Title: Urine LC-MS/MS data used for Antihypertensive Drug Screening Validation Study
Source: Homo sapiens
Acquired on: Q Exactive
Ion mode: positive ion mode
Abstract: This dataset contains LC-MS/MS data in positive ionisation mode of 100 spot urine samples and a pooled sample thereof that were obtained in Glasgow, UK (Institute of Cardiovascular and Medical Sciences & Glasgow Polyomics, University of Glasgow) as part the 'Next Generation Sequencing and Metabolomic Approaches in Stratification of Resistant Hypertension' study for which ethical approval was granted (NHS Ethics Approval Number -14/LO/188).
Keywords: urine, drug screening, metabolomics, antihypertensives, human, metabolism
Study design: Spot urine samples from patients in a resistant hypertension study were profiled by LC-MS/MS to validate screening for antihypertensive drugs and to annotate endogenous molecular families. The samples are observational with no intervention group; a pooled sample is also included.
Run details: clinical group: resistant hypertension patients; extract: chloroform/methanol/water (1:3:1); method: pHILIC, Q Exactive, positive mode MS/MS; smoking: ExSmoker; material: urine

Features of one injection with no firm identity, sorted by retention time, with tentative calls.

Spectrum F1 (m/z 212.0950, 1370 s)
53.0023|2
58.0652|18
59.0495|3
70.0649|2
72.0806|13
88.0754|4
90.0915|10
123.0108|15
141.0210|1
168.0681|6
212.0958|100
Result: Small ions: 90.0915 C4H12NO+, 88.0754 C4H10NO+, 72.0806 C4H10N+, 70.0649 C4H8N+, 59.0495 C3H7O+, 58.0652 C3H8N+.

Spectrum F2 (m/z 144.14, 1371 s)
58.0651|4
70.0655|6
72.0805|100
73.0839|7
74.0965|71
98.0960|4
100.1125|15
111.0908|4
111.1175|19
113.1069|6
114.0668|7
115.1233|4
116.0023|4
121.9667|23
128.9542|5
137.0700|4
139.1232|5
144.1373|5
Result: Small ions: 100.1125 C6H14N+, 74.0965 C4H12N+, 72.0805 C4H10N+, 70.0655 C4H8N+.

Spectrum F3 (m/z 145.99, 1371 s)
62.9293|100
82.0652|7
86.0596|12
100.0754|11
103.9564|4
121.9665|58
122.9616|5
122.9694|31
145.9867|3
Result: Likely inorganic or metal-containing ion. (p = 0.80)

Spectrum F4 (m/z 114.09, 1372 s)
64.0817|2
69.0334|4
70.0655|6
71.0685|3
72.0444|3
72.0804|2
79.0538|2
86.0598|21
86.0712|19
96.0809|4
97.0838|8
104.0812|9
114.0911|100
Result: Small ions: 96.0809 C6H10N+, 86.0712 C3H8N3+, 86.0598 C4H8NO+, 72.0804 C4H10N+, 72.0444 C3H6NO+, 70.0655 C4H8N+, 69.0334 C4H5O+. Often a marker: 70.0655 (proline immonium); isomers are possible.

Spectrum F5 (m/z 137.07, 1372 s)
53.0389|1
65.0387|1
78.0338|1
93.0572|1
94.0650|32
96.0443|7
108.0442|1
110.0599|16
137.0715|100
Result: Small ions: 110.0599 C6H8NO+, 96.0443 C5H6NO+, 94.0650 C6H8N+.

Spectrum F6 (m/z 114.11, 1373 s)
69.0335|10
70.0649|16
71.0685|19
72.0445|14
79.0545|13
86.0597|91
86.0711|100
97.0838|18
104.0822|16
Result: Unassigned.

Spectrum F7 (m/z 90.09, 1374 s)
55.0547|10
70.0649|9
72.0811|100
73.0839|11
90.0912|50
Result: Small ions: 72.0811 C4H10N+.

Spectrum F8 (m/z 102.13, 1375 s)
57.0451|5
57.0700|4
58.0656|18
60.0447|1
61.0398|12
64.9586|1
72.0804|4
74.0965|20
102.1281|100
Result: Small ions: 58.0656 C3H8N+.

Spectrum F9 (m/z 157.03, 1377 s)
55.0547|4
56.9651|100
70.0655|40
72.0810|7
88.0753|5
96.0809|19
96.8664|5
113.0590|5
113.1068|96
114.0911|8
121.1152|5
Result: No annotation.

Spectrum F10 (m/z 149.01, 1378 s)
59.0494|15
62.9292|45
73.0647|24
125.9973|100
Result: No annotation.

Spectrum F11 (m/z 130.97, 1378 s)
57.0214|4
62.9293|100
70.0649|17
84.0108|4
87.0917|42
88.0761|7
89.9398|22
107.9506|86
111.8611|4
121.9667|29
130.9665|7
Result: Likely inorganic or metal-containing ion. (p = 0.80)

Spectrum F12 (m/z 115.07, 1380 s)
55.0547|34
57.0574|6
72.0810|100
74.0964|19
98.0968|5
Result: No confident match or formula.

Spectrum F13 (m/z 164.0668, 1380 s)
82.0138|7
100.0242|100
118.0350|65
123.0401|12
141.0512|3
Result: Reads as magnesium adduct ion (MgC6H10N3O+). (p = 0.56)

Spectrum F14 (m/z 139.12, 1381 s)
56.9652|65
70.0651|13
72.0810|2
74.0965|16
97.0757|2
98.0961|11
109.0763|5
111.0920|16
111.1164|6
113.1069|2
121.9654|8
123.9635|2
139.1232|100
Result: Small ions: 74.0965 C4H12N+.

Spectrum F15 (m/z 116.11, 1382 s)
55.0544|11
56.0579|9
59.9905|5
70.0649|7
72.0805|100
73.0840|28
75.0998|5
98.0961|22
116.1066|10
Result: No confident match or formula.

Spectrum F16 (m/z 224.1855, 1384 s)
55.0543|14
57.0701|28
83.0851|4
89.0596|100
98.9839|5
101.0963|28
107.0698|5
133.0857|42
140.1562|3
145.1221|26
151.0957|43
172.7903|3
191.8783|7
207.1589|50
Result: Not annotated.

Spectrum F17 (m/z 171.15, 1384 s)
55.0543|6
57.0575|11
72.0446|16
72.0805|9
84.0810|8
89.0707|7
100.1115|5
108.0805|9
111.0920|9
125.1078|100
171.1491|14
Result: Small ions: 125.1078 C7H13N2+, 111.0920 C6H11N2+, 89.0707 C3H9N2O+, 84.0810 C5H10N+, 72.0805 C4H10N+, 72.0446 C3H6NO+, 55.0543 C4H7+.

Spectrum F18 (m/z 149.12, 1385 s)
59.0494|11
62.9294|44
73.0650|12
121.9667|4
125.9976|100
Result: Unknown.

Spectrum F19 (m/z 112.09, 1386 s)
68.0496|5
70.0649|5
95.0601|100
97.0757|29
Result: No confident match or formula.

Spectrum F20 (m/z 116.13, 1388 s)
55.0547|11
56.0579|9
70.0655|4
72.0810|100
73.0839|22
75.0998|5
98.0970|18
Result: Small ions: 72.0810 C4H10N+.

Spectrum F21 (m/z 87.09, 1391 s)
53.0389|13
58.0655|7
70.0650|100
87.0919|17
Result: Small ions: 70.0650 C4H8N+. Often a marker: 70.0650 (proline immonium); isomers are possible.

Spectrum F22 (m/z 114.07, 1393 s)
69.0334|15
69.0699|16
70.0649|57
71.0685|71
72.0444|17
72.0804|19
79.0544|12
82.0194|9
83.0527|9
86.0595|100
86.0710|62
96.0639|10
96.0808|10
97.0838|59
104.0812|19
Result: Unassigned.

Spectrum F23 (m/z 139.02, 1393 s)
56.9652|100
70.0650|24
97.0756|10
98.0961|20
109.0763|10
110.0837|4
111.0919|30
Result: Unassigned.

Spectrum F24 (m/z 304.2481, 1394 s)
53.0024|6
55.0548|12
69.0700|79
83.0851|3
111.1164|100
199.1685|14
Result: Small ions: 111.1164 C8H15+, 69.0700 C5H9+.

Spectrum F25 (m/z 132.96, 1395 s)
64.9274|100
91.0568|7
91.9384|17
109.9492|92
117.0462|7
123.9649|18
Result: Likely inorganic or metal-containing ion. (p = 0.80)
